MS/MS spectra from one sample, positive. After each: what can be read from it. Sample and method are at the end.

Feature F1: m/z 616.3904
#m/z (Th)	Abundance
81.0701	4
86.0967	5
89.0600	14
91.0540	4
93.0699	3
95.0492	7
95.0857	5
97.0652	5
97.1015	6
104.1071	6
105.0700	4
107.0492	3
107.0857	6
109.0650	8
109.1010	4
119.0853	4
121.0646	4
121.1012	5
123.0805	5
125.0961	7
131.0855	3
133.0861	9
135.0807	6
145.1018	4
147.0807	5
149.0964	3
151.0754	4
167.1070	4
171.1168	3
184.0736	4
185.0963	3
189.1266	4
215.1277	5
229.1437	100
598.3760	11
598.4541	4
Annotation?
By mass alone: 133.0861 C6H13O3+, 109.0650 C7H9O+, 89.0600 C4H9O2+. Tentative formulas, best first: C28H58NO13+, score 0.80. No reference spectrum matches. tR 473 s.

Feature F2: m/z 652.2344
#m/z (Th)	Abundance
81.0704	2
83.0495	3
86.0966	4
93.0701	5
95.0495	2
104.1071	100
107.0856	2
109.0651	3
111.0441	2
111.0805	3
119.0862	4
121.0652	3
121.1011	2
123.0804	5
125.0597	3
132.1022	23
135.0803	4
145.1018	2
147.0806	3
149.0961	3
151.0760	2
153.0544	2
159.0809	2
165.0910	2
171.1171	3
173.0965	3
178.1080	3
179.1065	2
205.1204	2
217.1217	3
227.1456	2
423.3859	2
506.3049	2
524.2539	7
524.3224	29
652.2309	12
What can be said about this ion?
By mass alone: 132.1022 C6H14NO2+, 123.0804 C8H11O+, 104.1071 C5H14NO+. Possible markers: 104.1071 (choline). Formula: undetermined. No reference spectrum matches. tR 484 s.

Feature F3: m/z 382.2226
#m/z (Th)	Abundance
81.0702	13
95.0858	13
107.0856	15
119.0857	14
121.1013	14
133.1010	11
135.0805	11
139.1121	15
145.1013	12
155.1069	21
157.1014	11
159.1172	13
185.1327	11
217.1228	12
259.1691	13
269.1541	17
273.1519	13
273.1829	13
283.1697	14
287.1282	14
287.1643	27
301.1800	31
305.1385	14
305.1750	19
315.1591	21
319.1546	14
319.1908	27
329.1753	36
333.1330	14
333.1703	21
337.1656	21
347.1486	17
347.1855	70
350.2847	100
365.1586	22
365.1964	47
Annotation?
Losses from the precursor: NH3 to 365.1964, H2O + NH3 to 347.1855, C2H7N to 337.1656. Fragment formulas: 365.1964 C20H29O6+, 347.1855 C20H27O5+, 329.1753 C20H25O4+, 319.1908 C19H27O4+, 301.1800 C19H25O3+, 287.1643 C18H23O3+. Likely formula C20H28O6 ([M+NH4]+, ion C20H32NO6+). Confidence 0.95. tR 479 s.

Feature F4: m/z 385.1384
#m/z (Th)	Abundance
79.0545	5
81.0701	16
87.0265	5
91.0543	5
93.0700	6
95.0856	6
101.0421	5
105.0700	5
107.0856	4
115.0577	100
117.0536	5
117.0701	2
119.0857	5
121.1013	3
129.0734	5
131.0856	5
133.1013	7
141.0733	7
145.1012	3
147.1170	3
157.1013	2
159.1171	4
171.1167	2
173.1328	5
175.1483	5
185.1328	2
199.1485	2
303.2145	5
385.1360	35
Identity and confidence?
By mass alone: 133.1013 C10H13+, 93.0700 C7H9+, 81.0701 C6H9+. Formula: undetermined. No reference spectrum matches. tR 485 s.

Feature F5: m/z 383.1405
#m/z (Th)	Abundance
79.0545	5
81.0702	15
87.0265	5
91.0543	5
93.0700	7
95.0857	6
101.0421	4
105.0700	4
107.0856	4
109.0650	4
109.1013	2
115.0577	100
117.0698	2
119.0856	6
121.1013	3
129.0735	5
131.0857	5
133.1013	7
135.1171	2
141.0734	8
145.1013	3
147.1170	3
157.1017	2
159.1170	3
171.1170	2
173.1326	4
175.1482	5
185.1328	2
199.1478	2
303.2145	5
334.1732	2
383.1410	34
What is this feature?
By mass alone: 133.1013 C10H13+, 93.0700 C7H9+, 81.0702 C6H9+. Formula: undetermined. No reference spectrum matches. tR 485 s.

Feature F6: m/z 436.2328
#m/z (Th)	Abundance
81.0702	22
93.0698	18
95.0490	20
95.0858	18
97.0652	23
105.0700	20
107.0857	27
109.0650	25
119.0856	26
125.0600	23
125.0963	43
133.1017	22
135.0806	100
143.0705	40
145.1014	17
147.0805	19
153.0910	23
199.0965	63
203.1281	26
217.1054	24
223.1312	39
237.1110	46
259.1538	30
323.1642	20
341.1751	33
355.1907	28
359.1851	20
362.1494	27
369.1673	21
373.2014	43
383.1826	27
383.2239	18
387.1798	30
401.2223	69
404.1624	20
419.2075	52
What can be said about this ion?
Losses from the precursor: NH3 to 419.2075. Likely formula C23H30O7 ([M+NH4]+, ion C23H34NO7+). This scan alone may not settle the call. Confidence 0.86. tR 496 s.

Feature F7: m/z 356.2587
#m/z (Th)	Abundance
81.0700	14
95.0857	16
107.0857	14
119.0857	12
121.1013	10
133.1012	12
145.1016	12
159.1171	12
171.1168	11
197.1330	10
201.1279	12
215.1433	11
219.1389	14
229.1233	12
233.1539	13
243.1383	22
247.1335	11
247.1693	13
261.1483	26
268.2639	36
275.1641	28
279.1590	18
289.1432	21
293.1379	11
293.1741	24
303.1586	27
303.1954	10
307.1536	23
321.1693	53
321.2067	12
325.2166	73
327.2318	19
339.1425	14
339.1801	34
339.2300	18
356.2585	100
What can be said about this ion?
Losses from the precursor: CH5N to 325.2166. By mass alone: 107.0857 C8H11+, 95.0857 C7H11+, 81.0700 C6H9+. Formula: undetermined. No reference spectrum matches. tR 466 s.

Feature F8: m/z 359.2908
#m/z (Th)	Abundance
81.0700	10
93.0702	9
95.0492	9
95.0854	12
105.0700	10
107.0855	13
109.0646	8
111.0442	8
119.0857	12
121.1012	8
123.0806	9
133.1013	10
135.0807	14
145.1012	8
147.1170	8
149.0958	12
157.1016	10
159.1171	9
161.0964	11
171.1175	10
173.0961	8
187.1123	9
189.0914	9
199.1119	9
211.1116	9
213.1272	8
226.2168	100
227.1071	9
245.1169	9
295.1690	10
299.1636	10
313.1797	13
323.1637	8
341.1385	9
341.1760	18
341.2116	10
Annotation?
By mass alone: 135.0807 C9H11O+, 107.0855 C8H11+, 95.0854 C7H11+. Tentative formulas, best first: C19H39N2O4+, score 0.37. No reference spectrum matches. tR 473 s.

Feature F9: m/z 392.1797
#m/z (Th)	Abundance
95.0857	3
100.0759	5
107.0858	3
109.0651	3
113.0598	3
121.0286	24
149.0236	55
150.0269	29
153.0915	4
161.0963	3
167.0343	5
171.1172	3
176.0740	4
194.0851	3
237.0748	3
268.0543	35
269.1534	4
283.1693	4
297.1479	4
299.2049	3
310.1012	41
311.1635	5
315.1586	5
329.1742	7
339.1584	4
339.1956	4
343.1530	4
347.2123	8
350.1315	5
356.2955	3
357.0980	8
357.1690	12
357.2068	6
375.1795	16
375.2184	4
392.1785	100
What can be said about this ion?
By mass alone: 153.0915 C9H13O2+, 107.0858 C8H11+, 100.0759 C5H10NO+. Formula: undetermined. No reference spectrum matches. tR 481 s.

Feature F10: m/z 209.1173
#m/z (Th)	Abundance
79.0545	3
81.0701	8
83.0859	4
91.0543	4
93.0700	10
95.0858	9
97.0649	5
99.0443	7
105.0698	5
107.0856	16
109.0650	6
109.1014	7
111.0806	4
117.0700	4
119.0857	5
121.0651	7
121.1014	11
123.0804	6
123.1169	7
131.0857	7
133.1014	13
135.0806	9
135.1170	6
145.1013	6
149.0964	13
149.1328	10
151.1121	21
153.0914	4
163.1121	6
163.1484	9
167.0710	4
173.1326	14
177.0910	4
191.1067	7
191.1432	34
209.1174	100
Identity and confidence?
Losses from the precursor: H2O to 191.1067, C2H4O2 to 149.0964, C2H2O3 to 135.1170, C3H2O3 to 123.1169. Fragments: 151.1121 C10H15O+, 149.0964 C10H13O+, 133.1014 C10H13+, 107.0856 C8H11+. The ion is C12H17O3+. Possibly formed in the source. Confidence 0.99. tR 480 s.

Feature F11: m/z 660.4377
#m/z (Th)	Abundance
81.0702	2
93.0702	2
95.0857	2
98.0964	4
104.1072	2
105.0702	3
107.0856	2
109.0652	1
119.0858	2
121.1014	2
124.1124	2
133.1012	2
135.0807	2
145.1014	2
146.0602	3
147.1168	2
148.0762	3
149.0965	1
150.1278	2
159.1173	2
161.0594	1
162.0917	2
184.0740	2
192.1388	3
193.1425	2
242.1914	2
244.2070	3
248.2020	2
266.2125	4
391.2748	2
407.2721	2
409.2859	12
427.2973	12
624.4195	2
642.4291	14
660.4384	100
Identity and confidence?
Fragment formulas: 642.4291 C40H56N3O4+, 409.2859 C26H37N2O2+. Ion formula probably C40H58N3O5+. Confidence 0.67. tR 488 s.

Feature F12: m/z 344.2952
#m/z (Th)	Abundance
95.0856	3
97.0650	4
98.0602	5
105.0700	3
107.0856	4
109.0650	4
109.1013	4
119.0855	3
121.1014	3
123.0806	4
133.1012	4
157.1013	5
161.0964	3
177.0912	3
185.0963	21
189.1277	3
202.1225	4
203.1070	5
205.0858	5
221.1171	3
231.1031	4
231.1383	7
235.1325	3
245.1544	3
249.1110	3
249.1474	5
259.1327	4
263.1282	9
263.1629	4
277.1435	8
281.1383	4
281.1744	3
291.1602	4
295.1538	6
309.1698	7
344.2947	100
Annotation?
By mass alone: 157.1013 C12H13+, 123.0806 C8H11O+, 98.0602 C5H8NO+. Formula: undetermined. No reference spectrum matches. tR 457 s.

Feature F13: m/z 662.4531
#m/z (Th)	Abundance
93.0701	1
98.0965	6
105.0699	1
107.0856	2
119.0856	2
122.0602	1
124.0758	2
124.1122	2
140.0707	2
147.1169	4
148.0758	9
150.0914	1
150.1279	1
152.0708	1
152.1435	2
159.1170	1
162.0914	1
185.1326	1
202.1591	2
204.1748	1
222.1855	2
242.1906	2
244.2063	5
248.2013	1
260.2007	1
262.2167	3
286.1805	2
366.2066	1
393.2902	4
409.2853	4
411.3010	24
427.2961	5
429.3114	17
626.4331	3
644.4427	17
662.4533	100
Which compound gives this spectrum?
Losses from the precursor: H2O to 644.4427, 2 H2O to 626.4331. Main product ions: 429.3114 C26H41N2O3+, 411.3010 C26H39N2O2+. Ion formula probably C40H60N3O5+. Confidence 0.81. tR 491 s.

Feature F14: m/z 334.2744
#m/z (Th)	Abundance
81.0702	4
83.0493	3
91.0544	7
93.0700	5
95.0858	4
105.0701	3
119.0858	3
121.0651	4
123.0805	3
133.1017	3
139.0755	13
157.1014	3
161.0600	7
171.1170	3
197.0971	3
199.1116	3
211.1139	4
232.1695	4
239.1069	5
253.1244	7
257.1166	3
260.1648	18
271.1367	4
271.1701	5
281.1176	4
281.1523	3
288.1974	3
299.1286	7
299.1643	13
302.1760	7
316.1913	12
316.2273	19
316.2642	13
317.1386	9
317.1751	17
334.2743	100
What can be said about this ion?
Losses from the precursor: H2O to 316.2642. Fragments: 316.2642 C21H34NO+, 139.0755 C8H11O2+, 91.0544 C7H7+. Ion formula probably C21H36NO2+. tR 468 s.

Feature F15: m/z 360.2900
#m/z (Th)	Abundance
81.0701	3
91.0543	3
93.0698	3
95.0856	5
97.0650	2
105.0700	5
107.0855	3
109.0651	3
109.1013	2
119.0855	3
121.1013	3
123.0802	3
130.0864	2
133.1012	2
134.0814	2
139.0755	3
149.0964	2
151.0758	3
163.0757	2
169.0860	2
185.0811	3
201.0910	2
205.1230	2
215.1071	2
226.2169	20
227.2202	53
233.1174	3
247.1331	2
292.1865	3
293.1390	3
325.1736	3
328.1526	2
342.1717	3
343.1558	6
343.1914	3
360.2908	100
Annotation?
By mass alone: 151.0758 C9H11O2+, 105.0700 C8H9+, 95.0856 C7H11+. Formula: undetermined. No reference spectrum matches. tR 470 s.

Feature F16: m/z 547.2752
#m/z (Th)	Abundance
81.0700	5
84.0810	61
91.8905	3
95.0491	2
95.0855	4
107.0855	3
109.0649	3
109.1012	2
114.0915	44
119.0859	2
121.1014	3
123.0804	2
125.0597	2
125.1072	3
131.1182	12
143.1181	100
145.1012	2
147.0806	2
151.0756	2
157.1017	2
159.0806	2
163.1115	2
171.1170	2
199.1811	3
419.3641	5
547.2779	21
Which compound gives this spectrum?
By mass alone: 143.1181 C7H15N2O+, 114.0915 C6H12NO+, 84.0810 C5H10N+. Possible markers: 84.0810 (lysine or pipecolate immonium). Tentative formulas, best first: C39H35N2O+, score 0.48. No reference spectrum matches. tR 482 s.

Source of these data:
Source given for the study: Ocean Environmental Samples
Instrument: Q Exactive
Run details: method: Q Exactive LC-MS
Dataset: 220420 PlumesBlooms EnvMetabOrbi
Accession: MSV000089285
